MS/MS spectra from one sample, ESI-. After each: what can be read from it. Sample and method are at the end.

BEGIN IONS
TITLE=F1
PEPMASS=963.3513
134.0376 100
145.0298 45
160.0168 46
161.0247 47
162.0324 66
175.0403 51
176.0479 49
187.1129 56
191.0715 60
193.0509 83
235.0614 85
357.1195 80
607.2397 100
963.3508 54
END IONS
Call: Ion formula probably C46H59O22-. Estimated probability 0.58. CE 27.5.
Assigned peaks: 963.3508 C46H59O22- precursor; 607.2397 C30H39O13-; 357.1195 C16H21O9-; 235.0614 C12H11O5-; 193.0509 C10H9O4-; 191.0715 C11H11O3-; 187.1129 C13H15O-; 176.0479 C10H8O3-•; 175.0403 C10H7O3-; 162.0324 C9H6O3-•; 161.0247 C9H5O3-; 145.0298 C9H5O2-; 134.0376 C8H6O2-•

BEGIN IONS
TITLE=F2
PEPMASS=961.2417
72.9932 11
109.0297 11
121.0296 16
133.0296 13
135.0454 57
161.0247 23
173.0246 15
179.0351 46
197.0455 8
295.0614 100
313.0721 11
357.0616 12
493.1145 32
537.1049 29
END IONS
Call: Small ions: 109.0297 C6H5O2-, 72.9932 C2HO3-. CE 27.5.

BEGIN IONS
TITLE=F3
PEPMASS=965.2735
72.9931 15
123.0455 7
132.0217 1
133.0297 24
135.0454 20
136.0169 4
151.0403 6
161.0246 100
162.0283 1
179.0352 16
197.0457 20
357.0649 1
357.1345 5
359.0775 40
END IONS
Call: Small ions: 123.0455 C7H7O2-, 72.9931 C2HO3-. CE 27.5.

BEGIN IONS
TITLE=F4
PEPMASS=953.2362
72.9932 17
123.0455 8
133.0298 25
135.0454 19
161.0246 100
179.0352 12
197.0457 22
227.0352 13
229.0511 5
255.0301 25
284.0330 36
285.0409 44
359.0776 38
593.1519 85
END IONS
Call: Small ions: 123.0455 C7H7O2-, 72.9932 C2HO3-. CE 27.5.

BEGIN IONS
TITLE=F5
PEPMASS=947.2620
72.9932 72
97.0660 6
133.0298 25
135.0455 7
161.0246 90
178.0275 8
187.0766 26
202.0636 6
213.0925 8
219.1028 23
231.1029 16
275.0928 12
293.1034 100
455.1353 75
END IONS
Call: Small ions: 97.0660 C6H9O-, 72.9932 C2HO3-. CE 27.5.

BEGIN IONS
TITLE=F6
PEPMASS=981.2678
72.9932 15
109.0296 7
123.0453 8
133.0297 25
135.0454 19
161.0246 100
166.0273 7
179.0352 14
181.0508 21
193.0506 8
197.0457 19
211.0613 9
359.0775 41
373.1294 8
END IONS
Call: Small ions: 123.0453 C7H7O2-, 109.0296 C6H5O2-, 72.9932 C2HO3-. CE 27.5.

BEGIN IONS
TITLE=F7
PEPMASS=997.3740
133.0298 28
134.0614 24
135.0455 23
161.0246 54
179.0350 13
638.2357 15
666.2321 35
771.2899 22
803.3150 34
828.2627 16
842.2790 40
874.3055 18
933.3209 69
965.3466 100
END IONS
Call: Unassigned. CE 27.5.

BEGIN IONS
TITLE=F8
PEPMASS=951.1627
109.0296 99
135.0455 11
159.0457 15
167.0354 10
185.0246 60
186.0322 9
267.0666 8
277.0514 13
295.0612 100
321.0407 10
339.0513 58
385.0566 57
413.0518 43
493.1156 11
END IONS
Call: Small ions: 109.0296 C6H5O2-. CE 27.5.

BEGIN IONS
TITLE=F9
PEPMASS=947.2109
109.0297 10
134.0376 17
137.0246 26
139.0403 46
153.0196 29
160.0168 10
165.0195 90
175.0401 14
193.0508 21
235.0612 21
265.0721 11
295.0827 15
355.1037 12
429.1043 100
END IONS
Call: Small ions: 139.0403 C7H7O3-, 109.0297 C6H5O2-. CE 27.5.

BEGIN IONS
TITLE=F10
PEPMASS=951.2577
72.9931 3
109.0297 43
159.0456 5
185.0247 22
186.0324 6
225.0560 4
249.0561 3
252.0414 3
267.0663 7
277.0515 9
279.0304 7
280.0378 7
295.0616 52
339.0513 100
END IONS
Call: Ion C46H47O22-, likely [M+CH3COO]- of C44H44O20; structure open. Estimated probability 0.75. CE 27.5.
Assigned peaks: 339.0513 C18H11O7-; 295.0616 C17H11O5-; 277.0515 C17H9O4-; 267.0663 C16H11O4-; 159.0456 C10H7O2-; 109.0297 C6H5O2-

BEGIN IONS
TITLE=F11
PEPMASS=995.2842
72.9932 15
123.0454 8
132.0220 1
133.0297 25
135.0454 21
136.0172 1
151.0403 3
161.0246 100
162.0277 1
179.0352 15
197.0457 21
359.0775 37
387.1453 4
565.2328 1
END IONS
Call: Small ions: 123.0454 C7H7O2-, 72.9932 C2HO3-. CE 27.5.

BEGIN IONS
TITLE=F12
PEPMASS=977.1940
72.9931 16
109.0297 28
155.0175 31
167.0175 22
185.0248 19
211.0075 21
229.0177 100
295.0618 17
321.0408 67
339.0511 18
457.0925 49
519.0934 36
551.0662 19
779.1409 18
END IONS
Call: Small ions: 109.0297 C6H5O2-, 72.9931 C2HO3-. CE 27.5.

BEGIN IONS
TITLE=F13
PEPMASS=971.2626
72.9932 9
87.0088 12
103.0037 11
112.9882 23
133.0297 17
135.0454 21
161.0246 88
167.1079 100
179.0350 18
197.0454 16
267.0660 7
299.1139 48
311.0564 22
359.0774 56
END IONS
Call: Small ions: 103.0037 C3H3O4-, 87.0088 C3H3O3-, 72.9932 C2HO3-. CE 27.5.

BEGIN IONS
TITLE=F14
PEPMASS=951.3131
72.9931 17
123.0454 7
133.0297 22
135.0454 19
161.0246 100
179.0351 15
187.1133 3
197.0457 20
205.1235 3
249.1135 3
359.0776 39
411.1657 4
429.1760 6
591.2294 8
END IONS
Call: Ion formula probably C44H55O23-. Estimated probability 0.81. CE 27.5.
Assigned peaks: 591.2294 C26H39O15-; 429.1760 C20H29O10-; 359.0776 C18H15O8-; 197.0457 C9H9O5-; 179.0351 C9H7O4-; 161.0246 C9H5O3-; 135.0454 C8H7O2-; 133.0297 C8H5O2-; 123.0454 C7H7O2-; 72.9931 C2HO3-

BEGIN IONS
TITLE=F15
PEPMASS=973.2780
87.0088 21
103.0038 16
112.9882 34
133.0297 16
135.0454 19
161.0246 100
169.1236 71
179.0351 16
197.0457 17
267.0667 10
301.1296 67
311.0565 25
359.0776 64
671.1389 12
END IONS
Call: Small ions: 169.1236 C10H17O2-, 103.0038 C3H3O4-, 87.0088 C3H3O3-. CE 27.5.

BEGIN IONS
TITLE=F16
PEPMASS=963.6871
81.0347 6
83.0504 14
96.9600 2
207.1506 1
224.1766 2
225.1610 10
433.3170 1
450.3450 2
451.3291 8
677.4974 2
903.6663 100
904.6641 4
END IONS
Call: Tentatively O=C1CCCCC(=O)NCCCCCCNC(=O)CCCCC(=O)NCCCCCCNC(=O)CCCCC(=O)NCCCCCCNC(=O)CCCCC(=O)NCCCCCCN1 (C48H88N8O8, [M+CH3COO]-). Estimated probability 0.68. CE 27.5.
Assigned peaks: 903.6663 C48H87N8O8- (loss of C2H4O2); 225.1610 C12H21N2O2-; 83.0504 C5H7O-; 81.0347 C5H5O-
Ranked candidates for C48H88N8O8 [M+CH3COO]-: O=C1CCCCC(=O)NCCCCCCNC(=O)CCCCC(=O)NCCCCCCNC(=O)CCCCC(=O)NCCCCCCNC(=O)CCCCC(=O)NCCCCCCN1: 0.68; not listed: 0.32

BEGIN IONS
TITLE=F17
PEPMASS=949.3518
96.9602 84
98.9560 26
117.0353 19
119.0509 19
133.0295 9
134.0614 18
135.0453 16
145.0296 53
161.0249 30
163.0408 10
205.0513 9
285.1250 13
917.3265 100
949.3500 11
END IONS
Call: Neutral losses: CH4O to 917.3265. CE 27.5.

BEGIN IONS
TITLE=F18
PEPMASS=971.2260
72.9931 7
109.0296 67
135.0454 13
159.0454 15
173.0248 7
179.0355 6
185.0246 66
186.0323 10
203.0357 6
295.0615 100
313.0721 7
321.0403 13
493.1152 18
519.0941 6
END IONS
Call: Small ions: 109.0296 C6H5O2-, 72.9931 C2HO3-. CE 27.5.

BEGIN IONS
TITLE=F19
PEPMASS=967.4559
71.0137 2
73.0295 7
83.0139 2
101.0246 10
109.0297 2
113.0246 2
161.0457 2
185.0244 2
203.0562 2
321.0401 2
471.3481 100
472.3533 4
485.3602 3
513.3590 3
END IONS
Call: Small ions: 101.0246 C4H5O3-, 73.0295 C3H5O2-. CE 27.5.

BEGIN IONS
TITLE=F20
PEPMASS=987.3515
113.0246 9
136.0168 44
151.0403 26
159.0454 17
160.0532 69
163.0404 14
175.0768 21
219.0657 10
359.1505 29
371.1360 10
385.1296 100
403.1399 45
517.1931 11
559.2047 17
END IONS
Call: Small ions: 113.0246 C5H5O3-. CE 27.5.

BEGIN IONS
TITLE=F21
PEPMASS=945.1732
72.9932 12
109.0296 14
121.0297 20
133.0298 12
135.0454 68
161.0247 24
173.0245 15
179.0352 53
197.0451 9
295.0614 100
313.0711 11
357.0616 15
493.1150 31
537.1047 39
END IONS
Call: Small ions: 109.0296 C6H5O2-, 72.9932 C2HO3-. CE 27.5.

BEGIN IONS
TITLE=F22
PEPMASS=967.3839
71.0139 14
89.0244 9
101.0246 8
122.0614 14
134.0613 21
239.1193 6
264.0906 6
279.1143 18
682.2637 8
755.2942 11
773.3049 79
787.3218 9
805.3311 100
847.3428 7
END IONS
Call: Ion C47H59N4O18-, likely [M-H]- of C47H60N4O18; structure open. Estimated probability 0.86. CE 27.5.
Assigned peaks: 805.3311 C41H49N4O13- (loss of C6H10O5); 787.3218 C41H47N4O12- (loss of C6H12O6); 682.2637 C34H40N3O12-; 279.1143 C17H15N2O2-; 239.1193 C15H15N2O-; 134.0613 C8H8NO-; 122.0614 C7H8NO-; 101.0246 C4H5O3-; 89.0244 C3H5O3-; 71.0139 C3H3O2-

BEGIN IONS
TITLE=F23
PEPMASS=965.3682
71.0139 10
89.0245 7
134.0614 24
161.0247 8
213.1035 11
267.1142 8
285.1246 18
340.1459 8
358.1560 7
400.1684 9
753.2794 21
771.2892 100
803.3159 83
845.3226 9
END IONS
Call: Neutral losses: C6H10O5 to 803.3159. Small ions: 89.0245 C3H5O3-, 71.0139 C3H3O2-. CE 27.5.

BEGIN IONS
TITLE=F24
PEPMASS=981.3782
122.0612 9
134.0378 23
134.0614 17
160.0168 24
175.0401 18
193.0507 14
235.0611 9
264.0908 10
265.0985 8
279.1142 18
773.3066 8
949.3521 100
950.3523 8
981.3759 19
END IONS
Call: Neutral losses: CH4O to 949.3521. Small ions: 122.0612 C7H8NO-. CE 27.5.

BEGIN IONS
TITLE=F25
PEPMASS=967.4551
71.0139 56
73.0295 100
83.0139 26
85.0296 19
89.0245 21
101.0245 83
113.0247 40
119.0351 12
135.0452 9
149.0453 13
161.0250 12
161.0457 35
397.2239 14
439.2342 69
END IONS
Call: Ion formula probably C48H71O20-. Estimated probability 0.76. CE 27.5.
Assigned peaks: 439.2342 C23H35O8-; 397.2239 C21H33O7-; 161.0457 C6H9O5-; 161.0250 C9H5O3-; 149.0453 C5H9O5-; 135.0452 C8H7O2-; 119.0351 C4H7O4-; 113.0247 C5H5O3-; 101.0245 C4H5O3-; 89.0245 C3H5O3-; 85.0296 C4H5O2-; 83.0139 C4H3O2-; 73.0295 C3H5O2-; 71.0139 C3H3O2-

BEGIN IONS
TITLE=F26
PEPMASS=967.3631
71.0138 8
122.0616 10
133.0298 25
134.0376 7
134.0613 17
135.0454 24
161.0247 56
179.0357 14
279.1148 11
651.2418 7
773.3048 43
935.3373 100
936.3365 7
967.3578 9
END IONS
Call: Neutral losses: CH4O to 935.3373. Small ions: 122.0616 C7H8NO-, 71.0138 C3H3O2-. CE 27.5.

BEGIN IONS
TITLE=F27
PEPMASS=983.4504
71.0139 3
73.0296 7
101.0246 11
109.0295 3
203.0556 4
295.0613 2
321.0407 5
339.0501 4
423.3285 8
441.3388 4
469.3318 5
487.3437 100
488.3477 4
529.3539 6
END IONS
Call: Ion formula probably C48H71O21-. Estimated probability 0.65. CE 27.5.
Assigned peaks: 487.3437 C30H47O5-; 469.3318 C30H45O4-; 441.3388 C29H45O3-; 423.3285 C29H43O2-; 203.0556 C8H11O6-; 101.0246 C4H5O3-; 73.0296 C3H5O2-
